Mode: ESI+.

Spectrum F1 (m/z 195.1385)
> 40 %: 195.138 [precursor]. ≤ 10 %: 133.098 111.043 [C6H7O2+ (loss of C6H12)].
Annotation?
Ion C12H19O2+, likely [M+H]+ of C12H18O2; structure open. This scan alone may not settle the call. Confidence 0.84. It comes off at 306 s.
Possible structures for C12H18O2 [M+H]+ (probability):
4-Hexylresorcinol, CCCCCCc1ccc(O)cc1O (0.24)
none of these (0.76)

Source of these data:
Sample origin: Homo sapiens
Instrument: maXis
Preparation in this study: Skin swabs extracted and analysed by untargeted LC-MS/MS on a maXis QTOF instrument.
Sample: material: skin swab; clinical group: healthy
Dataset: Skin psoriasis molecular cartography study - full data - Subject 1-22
